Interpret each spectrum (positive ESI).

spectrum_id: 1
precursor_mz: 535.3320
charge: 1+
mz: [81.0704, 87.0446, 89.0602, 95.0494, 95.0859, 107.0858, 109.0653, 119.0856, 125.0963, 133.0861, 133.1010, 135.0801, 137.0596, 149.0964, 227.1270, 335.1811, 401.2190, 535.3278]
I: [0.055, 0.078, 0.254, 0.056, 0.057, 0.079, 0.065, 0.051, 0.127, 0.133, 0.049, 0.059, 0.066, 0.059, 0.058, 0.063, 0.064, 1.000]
Fragments with one fitting formula: 149.0964 C10H13O+, 125.0963 C8H13O+, 119.0856 C9H11+, 109.0653 C7H9O+, 107.0858 C8H11+, 95.0859 C7H11+, 95.0494 C6H7O+, 89.0602 C4H9O2+, 87.0446 C4H7O2+, 81.0704 C6H9+. Often a marker: 89.0602 (polyethylene glycol unit); isomers are possible. Observed at 4.0 min.

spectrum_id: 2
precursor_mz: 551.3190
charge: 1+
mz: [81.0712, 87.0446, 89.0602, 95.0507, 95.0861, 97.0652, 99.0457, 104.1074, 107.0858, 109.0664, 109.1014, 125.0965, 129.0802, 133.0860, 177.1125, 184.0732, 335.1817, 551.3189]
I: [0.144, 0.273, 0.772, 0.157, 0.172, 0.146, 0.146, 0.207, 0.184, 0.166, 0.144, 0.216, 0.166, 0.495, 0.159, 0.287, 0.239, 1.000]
Fragments with one fitting formula: 125.0965 C8H13O+, 109.1014 C8H13+, 107.0858 C8H11+, 104.1074 C5H14NO+, 97.0652 C6H9O+, 95.0861 C7H11+, 89.0602 C4H9O2+, 87.0446 C4H7O2+. Often a marker: 104.1074 (choline), 89.0602 (polyethylene glycol unit); isomers are possible. Observed at 4.0 min.

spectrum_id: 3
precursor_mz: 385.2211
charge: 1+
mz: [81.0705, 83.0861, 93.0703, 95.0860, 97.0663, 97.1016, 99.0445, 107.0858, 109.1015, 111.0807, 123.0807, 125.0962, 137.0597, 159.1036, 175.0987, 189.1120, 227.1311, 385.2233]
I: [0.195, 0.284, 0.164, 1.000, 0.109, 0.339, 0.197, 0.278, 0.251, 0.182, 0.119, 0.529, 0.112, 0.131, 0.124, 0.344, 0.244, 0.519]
label: ["C6H9+", "C6H11+", "C7H9+", "C7H11+", null, "C7H13+", "C5H7O2+", "C8H11+", "C8H13+", "C7H11O+", "C8H11O+", "C8H13O+", "C8H9O2+", null, null, "C9H17O4+", null, "C20H33O7+ (precursor)"]
Best ion formula, uncertain: C20H33O7+. Another ion of the same compound would help confirm this. Observed at 4.0 min.

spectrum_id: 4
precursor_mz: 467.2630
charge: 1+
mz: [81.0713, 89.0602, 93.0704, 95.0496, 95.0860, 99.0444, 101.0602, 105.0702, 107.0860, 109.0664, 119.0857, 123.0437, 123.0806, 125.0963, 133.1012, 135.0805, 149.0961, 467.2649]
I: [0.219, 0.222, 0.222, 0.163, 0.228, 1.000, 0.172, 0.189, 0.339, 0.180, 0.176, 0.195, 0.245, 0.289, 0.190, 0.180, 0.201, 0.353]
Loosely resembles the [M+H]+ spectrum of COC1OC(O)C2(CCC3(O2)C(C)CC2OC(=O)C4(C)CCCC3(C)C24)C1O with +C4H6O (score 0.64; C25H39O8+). Tentative formulas, best first: C25H39O8+, score 0.64. If C25H39O8+: assigned ions: 149.0961 C10H13O+, 125.0963 C8H13O+, 123.0806 C8H11O+, 123.0437 C7H7O2+, 119.0857 C9H11+, 107.0860 C8H11+, 105.0702 C8H9+, 101.0602 C5H9O2+, 99.0444 C5H7O2+, 95.0860 C7H11+, 95.0496 C6H7O+, 93.0704 C7H9+, 89.0602 C4H9O2+. Observed at 4.0 min.

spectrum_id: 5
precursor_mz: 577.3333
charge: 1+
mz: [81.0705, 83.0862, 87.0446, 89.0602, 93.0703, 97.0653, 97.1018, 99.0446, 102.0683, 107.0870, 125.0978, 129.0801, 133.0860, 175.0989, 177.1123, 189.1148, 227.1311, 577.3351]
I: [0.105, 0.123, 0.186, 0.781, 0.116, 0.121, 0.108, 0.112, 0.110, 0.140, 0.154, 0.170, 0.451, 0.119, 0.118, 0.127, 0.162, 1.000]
Fragments with one fitting formula: 99.0446 C5H7O2+, 97.1018 C7H13+, 97.0653 C6H9O+, 93.0703 C7H9+, 89.0602 C4H9O2+, 87.0446 C4H7O2+, 83.0862 C6H11+, 81.0705 C6H9+. Often a marker: 89.0602 (polyethylene glycol unit); isomers are possible. Observed at 4.0 min.

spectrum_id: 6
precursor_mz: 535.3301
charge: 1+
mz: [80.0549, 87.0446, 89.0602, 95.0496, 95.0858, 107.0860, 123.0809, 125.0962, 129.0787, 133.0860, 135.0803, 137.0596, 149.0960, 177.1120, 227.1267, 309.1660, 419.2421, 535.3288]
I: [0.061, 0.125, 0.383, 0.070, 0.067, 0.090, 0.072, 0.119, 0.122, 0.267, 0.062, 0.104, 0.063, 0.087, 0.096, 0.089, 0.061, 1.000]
Fragments with one fitting formula: 125.0962 C8H13O+, 123.0809 C8H11O+, 107.0860 C8H11+, 95.0858 C7H11+, 95.0496 C6H7O+, 89.0602 C4H9O2+, 87.0446 C4H7O2+. Often a marker: 89.0602 (polyethylene glycol unit); isomers are possible. Observed at 3.9 min.

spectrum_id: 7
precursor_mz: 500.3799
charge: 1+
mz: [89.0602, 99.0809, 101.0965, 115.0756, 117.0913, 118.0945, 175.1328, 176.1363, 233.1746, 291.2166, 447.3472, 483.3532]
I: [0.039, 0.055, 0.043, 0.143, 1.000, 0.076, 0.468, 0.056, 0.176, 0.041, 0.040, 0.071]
label: [null, "C6H11O+", "C6H13O+", "C6H11O2+", "C6H13O2+", null, "C9H19O3+", null, "C12H25O4+", null, null, "C24H51O9+ (NH3 lost)"]
Likely PPG (8), CC(O)COC(C)COC(C)COC(C)COC(C)COC(C)COC(C)COC(C)CO (C24H50O9, [M+NH4]+). Class: Organooxygen compounds. Observed at 3.9 min.
Ranked candidates for C24H50O9 [M+NH4]+: 76% PPG (8), CC(O)COC(C)COC(C)COC(C)COC(C)COC(C)COC(C)COC(C)CO; 5% OCCCOCCCOCCCOCCCOCCCOCCCOCCCOCCCO; 4% CC(O)COC(C)COC(C)COC(C)COCC(C)OCC(C)OCC(C)OCC(C)O; 15% none of these

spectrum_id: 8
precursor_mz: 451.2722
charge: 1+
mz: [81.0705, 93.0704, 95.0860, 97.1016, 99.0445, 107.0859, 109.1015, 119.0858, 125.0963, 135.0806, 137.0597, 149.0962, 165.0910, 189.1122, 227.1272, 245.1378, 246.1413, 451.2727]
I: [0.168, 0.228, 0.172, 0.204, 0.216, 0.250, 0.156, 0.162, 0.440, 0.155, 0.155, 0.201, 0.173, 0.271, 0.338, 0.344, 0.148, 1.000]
Best ion formula, uncertain: C21H40NO9+. Observed at 3.9 min.

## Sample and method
Source given for the study: environmental samples
MS platform: Q Exactive
Preparation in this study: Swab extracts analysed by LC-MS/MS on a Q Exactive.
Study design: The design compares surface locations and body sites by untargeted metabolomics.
Sample: material: car surface swab
Study: MS Human habitat Group 3
Keywords: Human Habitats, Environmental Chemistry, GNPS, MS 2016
